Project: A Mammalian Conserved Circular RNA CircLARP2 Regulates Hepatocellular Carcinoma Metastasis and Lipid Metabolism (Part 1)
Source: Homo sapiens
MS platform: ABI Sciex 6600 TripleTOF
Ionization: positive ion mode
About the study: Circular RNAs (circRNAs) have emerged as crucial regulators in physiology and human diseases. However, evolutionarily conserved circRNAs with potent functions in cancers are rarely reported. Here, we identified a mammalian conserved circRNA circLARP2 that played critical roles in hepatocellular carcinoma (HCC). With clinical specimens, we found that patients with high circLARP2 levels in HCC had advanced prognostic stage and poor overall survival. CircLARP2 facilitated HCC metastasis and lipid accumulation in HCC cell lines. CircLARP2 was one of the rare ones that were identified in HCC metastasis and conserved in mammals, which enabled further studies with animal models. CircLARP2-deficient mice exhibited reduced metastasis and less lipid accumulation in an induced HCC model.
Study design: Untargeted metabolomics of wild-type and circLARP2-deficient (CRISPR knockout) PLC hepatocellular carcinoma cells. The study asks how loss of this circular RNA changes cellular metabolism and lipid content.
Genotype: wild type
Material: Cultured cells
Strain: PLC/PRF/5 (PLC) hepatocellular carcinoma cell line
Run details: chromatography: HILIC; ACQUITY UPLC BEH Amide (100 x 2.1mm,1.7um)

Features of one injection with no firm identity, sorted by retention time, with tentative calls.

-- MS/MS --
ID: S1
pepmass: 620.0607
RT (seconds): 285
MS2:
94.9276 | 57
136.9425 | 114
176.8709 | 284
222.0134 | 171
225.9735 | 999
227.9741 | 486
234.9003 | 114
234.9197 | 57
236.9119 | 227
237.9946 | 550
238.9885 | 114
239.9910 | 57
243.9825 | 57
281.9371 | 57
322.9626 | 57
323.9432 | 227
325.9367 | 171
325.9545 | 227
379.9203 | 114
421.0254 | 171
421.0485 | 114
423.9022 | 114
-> Likely inorganic or metal-containing ion.

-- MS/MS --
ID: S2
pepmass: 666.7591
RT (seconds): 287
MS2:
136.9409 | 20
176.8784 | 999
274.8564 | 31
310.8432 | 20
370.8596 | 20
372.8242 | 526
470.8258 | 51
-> Likely inorganic or metal-containing ion.

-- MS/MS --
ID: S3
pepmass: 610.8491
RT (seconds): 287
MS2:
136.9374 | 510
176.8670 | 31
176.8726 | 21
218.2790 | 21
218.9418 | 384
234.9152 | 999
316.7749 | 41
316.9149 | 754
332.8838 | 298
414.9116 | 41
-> Likely inorganic or metal-containing ion.

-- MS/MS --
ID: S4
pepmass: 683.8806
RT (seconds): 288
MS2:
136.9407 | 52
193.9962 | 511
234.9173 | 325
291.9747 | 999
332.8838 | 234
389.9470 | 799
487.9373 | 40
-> Likely inorganic or metal-containing ion.

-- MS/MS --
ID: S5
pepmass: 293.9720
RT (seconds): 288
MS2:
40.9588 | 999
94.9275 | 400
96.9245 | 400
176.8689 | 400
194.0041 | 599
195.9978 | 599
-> Likely inorganic or metal-containing ion.

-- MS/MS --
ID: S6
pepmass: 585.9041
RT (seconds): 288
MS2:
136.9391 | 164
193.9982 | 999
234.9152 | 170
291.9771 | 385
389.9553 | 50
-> Likely inorganic or metal-containing ion.

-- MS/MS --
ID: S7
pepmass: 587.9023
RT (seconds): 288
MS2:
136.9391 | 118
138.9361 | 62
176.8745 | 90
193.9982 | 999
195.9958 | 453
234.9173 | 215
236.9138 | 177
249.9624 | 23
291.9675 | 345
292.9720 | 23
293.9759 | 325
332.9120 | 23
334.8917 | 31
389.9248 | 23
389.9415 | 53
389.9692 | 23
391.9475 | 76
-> Likely inorganic or metal-containing ion.

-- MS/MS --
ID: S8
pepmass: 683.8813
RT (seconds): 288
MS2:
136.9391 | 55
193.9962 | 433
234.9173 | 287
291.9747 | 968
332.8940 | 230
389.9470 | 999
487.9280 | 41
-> Likely inorganic or metal-containing ion.

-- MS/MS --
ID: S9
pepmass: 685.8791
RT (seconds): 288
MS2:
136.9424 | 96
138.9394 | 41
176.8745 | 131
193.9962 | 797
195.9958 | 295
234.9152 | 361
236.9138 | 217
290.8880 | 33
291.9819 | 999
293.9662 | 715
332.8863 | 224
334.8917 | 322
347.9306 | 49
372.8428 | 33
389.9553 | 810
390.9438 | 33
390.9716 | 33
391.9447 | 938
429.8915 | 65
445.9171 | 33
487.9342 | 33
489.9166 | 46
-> Likely inorganic or metal-containing ion. A better scan would help confirm this.

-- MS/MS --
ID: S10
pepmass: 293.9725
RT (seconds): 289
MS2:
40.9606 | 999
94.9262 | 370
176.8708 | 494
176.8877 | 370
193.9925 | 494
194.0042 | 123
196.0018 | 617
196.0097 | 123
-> Likely inorganic or metal-containing ion.

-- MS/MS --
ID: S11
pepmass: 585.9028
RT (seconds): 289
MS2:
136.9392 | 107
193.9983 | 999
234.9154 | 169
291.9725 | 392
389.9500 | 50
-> Likely inorganic or metal-containing ion.

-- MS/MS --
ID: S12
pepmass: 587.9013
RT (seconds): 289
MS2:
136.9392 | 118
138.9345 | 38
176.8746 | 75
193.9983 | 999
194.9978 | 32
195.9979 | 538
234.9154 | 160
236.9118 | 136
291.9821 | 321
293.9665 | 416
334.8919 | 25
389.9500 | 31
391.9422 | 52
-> Likely inorganic or metal-containing ion.

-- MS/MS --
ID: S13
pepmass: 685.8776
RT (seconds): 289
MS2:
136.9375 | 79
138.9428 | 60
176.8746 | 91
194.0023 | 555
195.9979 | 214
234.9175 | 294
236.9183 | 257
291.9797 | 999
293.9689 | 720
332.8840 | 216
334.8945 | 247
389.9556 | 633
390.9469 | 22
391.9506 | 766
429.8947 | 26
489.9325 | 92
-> Likely inorganic or metal-containing ion.

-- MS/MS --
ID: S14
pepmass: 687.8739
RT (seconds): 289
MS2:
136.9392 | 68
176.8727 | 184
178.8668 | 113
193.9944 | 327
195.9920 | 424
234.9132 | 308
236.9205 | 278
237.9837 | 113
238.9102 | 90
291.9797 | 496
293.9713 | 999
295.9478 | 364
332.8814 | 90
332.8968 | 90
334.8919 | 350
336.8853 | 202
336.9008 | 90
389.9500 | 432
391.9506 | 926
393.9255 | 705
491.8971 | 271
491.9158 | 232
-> Likely inorganic or metal-containing ion.

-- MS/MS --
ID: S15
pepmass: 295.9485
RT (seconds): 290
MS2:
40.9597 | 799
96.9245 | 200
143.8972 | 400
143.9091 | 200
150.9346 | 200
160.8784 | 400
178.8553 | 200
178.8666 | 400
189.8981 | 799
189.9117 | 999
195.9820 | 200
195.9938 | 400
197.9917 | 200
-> Likely inorganic or metal-containing ion.
